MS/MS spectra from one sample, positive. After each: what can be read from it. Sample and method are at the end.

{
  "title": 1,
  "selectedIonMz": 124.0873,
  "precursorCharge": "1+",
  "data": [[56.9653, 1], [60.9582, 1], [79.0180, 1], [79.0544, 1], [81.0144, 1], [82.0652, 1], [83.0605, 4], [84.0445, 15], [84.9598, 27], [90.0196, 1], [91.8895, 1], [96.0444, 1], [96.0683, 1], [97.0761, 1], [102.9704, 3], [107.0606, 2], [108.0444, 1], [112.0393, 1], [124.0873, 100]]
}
Tentative composition C6H10N3+. The call may need more than this one scan. Retention 269 s.

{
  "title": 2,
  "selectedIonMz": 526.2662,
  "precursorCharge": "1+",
  "data": [[73.0287, 3], [85.0285, 12, "C4H5O2+"], [95.0127, 2], [103.0391, 2], [113.0235, 8, "C5H5O3+"], [131.0342, 4], [141.0186, 44, "C6H5O4+"], [142.0220, 3], [149.0600, 3], [159.0289, 7, "C6H7O5+"], [163.0754, 5, "C10H11O2+"], [165.0912, 6, "C10H13O2+"], [191.1071, 46, "C12H15O2+"], [192.1103, 6], [205.1227, 46, "C13H17O2+"], [206.1262, 6], [217.1225, 9, "C14H17O2+"], [245.1537, 21, "C16H21O2+"], [246.1570, 4], [285.1850, 3], [287.2007, 100, "C19H27O2+"], [288.2040, 20], [333.2058, 2], [367.1385, 3], [463.2329, 29, "C25H35O8+"], [464.2363, 10]]
}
C26H40NO10+; most likely C26H36O10 as [M+NH4]+. No structure assigned. Likely class: Prenol lipids. Estimated probability 0.88. Retention 268 s.

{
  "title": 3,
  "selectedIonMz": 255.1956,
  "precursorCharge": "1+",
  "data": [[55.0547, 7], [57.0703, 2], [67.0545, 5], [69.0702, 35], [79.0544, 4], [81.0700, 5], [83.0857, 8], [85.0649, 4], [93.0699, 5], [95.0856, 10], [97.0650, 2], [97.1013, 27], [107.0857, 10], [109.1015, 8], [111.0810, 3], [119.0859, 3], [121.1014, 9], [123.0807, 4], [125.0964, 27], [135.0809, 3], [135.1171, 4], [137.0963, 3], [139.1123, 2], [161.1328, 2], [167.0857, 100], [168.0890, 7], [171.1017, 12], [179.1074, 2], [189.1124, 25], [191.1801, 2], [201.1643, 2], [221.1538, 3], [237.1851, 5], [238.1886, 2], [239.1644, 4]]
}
Ion formula C15H27O3+; adduct and structure open. Some main peaks are unassigned, so the spectrum may be mixed. Retention 273 s.

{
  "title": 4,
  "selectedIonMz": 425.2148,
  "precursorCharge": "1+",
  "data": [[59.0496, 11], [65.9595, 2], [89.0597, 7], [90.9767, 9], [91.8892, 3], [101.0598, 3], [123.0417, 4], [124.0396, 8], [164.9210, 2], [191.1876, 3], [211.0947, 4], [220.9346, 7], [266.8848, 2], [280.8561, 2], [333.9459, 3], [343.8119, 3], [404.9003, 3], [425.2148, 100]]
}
Tentative composition C20H34NaO8+. Another ion of the same compound would help confirm this. Retention 263 s.

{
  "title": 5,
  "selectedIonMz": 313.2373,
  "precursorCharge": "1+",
  "data": [[57.0703, 10, "C4H9+"], [67.0545, 13, "C5H7+"], [69.0702, 19, "C5H9+"], [81.0701, 17, "C6H9+"], [85.0285, 9, "C4H5O2+"], [85.1013, 52, "C6H13+"], [91.0542, 9, "C7H7+"], [93.0700, 18, "C7H9+"], [95.0856, 40, "C7H11+"], [99.0806, 13, "C6H11O+"], [105.0700, 8, "C8H9+"], [107.0857, 20, "C8H11+"], [109.1011, 9, "C8H13+"], [113.0962, 62, "C7H13O+"], [114.0998, 8], [119.0857, 13, "C9H11+"], [121.1015, 35, "C9H13+"], [125.0962, 8, "C8H13O+"], [133.1014, 8, "C10H13+"], [135.1174, 10, "C10H15+"], [139.1121, 16, "C9H15O+"], [147.1171, 21, "C11H15+"], [149.0964, 13, "C10H13O+"], [149.1327, 9, "C11H17+"], [151.1121, 11, "C10H15O+"], [155.1069, 9, "C9H15O2+"], [161.1323, 9, "C12H17+"], [165.1277, 16, "C11H17O+"], [167.0857, 100], [167.1066, 9, "C10H15O2+"], [183.1387, 12, "C11H19O2+"], [185.1179, 8, "C10H17O3+"], [229.1441, 10, "C12H21O4+"], [277.2163, 41, "C18H29O2+"], [295.2266, 37, "C18H31O3+"], [296.2301, 8]]
}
Ion formula C18H33O4+; adduct and structure open. Estimated probability 0.94. Retention 266 s.

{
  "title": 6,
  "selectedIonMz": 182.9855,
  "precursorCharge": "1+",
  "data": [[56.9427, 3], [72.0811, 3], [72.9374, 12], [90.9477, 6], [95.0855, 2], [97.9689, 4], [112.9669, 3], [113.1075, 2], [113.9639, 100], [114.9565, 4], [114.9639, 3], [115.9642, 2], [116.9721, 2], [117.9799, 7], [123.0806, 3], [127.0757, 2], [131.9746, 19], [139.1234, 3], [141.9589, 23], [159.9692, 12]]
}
Likely inorganic or metal-containing ion. Estimated probability 0.80. Retention 264 s.

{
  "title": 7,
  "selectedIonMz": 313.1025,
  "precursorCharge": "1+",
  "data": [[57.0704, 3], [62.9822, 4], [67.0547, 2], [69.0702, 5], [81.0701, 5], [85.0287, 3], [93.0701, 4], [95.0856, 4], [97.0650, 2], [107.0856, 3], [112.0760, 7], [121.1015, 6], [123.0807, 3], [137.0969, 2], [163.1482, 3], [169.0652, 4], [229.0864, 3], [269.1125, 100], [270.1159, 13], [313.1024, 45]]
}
Mass differences fit CO2 to 269.1125. Fragments with one fitting formula: 121.1015 C9H13+, 112.0760 C6H10NO+. Retention 271 s.

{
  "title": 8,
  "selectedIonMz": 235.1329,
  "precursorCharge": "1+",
  "data": [[57.0704, 4], [69.0338, 6, "C4H5O+"], [71.0495, 15, "C4H7O+"], [85.0649, 19, "C5H9O+"], [90.9767, 5], [91.8884, 3], [107.0492, 38, "C7H7O+"], [108.0526, 4], [113.0598, 18, "C6H9O2+"], [133.0651, 7, "C9H9O+"], [135.0807, 100, "C9H11O+"], [136.0842, 9], [137.0966, 2], [147.0808, 8, "C10H11O+"], [149.0598, 14, "C9H9O2+"], [161.0961, 22, "C11H13O+"], [162.0993, 5], [165.0912, 30, "C10H13O2+"], [166.0945, 4], [172.9777, 3], [175.1120, 28, "C12H15O+"], [176.1152, 2], [177.0911, 7, "C11H13O2+"], [191.1071, 13, "C12H15O2+"], [235.1326, 12, "C14H19O3+ (precursor)"]]
}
C14H19O3+; most likely C14H18O3 as [M+H]+. No structure assigned. Estimated probability 0.81. Retention 265 s.

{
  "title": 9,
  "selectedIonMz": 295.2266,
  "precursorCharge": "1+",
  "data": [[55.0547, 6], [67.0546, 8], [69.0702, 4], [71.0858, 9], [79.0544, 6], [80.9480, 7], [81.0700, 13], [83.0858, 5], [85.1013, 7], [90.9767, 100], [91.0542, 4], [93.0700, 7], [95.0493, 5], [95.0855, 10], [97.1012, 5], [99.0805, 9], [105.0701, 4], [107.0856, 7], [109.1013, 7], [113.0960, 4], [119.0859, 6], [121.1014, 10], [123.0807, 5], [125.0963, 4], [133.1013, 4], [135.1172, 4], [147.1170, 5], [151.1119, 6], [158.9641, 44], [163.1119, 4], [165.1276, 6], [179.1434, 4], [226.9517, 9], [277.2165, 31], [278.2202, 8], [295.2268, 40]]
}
C18H31O3+; most likely C18H30O3 as [M+H]+. No structure assigned. Some main peaks are unassigned, so the spectrum may be mixed. Retention 265 s.

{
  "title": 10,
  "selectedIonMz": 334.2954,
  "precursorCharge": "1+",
  "data": [[52.0437, 2], [58.0656, 3, "C3H8N+"], [70.9882, 2], [72.0811, 2, "C4H10N+"], [74.0604, 3, "C3H8NO+"], [86.0602, 4, "C4H8NO+"], [88.0757, 6, "C4H10NO+"], [90.9767, 5], [93.0700, 2, "C7H9+"], [97.0649, 5, "C6H9O+"], [101.0598, 2, "C5H9O2+"], [122.0559, 2], [131.8402, 2], [151.0315, 2], [242.2478, 22, "C15H32NO+"], [243.2515, 4], [286.2737, 3, "C17H36NO2+"], [297.1728, 2], [312.2314, 2], [334.2952, 100, "C18H40NO4+ (precursor)"]]
}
C18H40NO4+; most likely C18H40NO4 as [M]+. No structure assigned. Estimated probability 0.77. Retention 263 s.
Possible structures for C18H40NO4 [M]+ (probability): 0.14 CCCCCCCCCCCC[N+](CO)(CCO)CC(O)CO (in silico); 0.86 other

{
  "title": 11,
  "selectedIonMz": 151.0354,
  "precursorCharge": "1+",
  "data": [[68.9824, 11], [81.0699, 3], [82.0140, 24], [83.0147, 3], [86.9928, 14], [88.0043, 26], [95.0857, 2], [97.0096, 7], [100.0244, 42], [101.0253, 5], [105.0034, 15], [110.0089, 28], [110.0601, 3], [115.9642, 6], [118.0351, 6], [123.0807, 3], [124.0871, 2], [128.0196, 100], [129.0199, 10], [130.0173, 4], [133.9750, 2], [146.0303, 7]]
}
Probably not a sample metabolite as such: magnesium adduct ion, MgC5H7N2O2+. Estimated probability 0.79. Retention 271 s.

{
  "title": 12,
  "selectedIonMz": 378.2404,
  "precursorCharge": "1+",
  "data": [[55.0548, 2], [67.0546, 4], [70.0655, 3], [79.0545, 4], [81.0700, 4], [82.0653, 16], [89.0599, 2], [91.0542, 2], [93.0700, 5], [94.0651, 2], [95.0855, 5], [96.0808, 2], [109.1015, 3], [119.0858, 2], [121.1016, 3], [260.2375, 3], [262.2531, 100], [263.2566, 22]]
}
Ion formula C18H37NO5P+; adduct and structure open. Some main peaks are unassigned, so the spectrum may be mixed. Retention 266 s.

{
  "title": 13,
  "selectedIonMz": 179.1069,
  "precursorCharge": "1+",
  "data": [[57.0340, 77, "C3H5O+"], [58.0373, 3], [85.0285, 2], [91.8889, 2], [111.9686, 9], [116.9720, 3], [121.1013, 2], [123.0807, 4, "C8H11O+"], [129.9791, 3], [133.0651, 3], [137.0960, 2], [138.0918, 2], [139.9637, 3], [140.0684, 2], [151.0756, 25, "C9H11O2+"], [152.0788, 3], [155.9749, 3], [179.1069, 100, "C11H15O2+ (precursor)"]]
}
C11H15O2+; most likely C11H14O2 as [M+H]+. No structure assigned. Estimated probability 0.80. Retention 267 s.
Possible structures for C11H14O2 [M+H]+ (probability): 0.28 1-(4-ethoxyphenyl)propan-1-one, CCOc1ccc(C(=O)CC)cc1; 0.72 other

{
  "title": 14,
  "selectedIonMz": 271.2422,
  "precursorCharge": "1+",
  "data": [[67.0546, 10, "C5H7+"], [69.0703, 9, "C5H9+"], [79.0544, 5, "C6H7+"], [81.0700, 22, "C6H9+"], [83.0856, 9, "C6H11+"], [90.9767, 14], [93.0699, 7, "C7H9+"], [95.0857, 29, "C7H11+"], [97.0649, 5], [105.0702, 6, "C8H9+"], [107.0857, 20, "C8H11+"], [109.1015, 28, "C8H13+"], [119.0858, 11, "C9H11+"], [121.1016, 26, "C9H13+"], [123.1172, 12, "C9H15+"], [133.1016, 14, "C10H13+"], [135.0032, 39], [135.1172, 16, "C10H15+"], [145.1016, 9, "C11H13+"], [147.1170, 7, "C11H15+"], [149.1327, 19, "C11H17+"], [159.1170, 13, "C12H15+"], [161.1325, 26, "C12H17+"], [163.1484, 16, "C12H19+"], [173.1327, 6, "C13H17+"], [175.1485, 15, "C13H19+"], [177.1641, 6, "C13H21+"], [177.8822, 5], [189.1652, 7], [201.1645, 17, "C15H21+"], [215.1797, 18, "C16H23+"], [217.8661, 5], [237.1490, 6], [237.1847, 9], [254.2482, 45], [271.2421, 100, "C20H31+ (precursor)"]]
}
Ion formula C20H31+; adduct and structure open. Estimated probability 1.00. Retention 269 s.

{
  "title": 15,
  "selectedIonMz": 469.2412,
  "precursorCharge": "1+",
  "data": [[59.0496, 15, "C3H7O+"], [69.0701, 4, "C5H9+"], [73.0288, 3, "C3H5O2+"], [87.0443, 5, "C4H7O2+"], [89.0599, 16, "C4H9O2+"], [91.8887, 3], [95.0855, 3, "C7H11+"], [97.1013, 3, "C7H13+"], [101.0599, 5, "C5H9O2+"], [103.0755, 7, "C5H11O2+"], [125.0602, 4, "C7H9O2+"], [125.0965, 4, "C8H13O+"], [133.0862, 3, "C6H13O3+"], [136.8450, 2], [138.1566, 2], [140.0684, 3], [143.0706, 4, "C7H11O3+"], [151.1743, 2], [184.2203, 3], [229.1432, 4, "C12H21O4+"], [241.1045, 16, "C10H18NaO5+"], [265.0603, 3], [269.1359, 9, "C12H22NaO5+"], [277.0256, 3], [277.8543, 3], [281.1352, 4], [294.0748, 3], [309.1674, 7, "C15H26NaO5+"], [469.2412, 100, "C22H38NaO9+ (precursor)"]]
}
C22H38NaO9+; most likely C22H38O9 as [M+Na]+. No structure assigned. This scan alone may not settle the call. Estimated probability 0.91. Retention 262 s.

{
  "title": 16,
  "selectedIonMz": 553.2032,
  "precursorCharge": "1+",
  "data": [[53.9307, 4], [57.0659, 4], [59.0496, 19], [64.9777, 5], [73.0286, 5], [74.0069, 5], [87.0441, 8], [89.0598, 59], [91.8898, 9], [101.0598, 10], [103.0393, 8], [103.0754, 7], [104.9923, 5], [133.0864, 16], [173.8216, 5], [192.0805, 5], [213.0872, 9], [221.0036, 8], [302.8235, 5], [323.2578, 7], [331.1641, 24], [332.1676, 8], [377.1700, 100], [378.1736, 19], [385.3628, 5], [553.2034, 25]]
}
Fragments with one fitting formula: 133.0864 C6H13O3+, 103.0754 C5H11O2+, 103.0393 C4H7O3+, 101.0598 C5H9O2+, 89.0598 C4H9O2+, 87.0441 C4H7O2+, 73.0286 C3H5O2+, 59.0496 C3H7O+. Often a marker: 133.0864 (polyethylene glycol unit), 89.0598 (polyethylene glycol unit); isomers are possible. Retention 268 s.

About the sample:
Organism: Homo sapiens
MS platform: Q Exactive
Study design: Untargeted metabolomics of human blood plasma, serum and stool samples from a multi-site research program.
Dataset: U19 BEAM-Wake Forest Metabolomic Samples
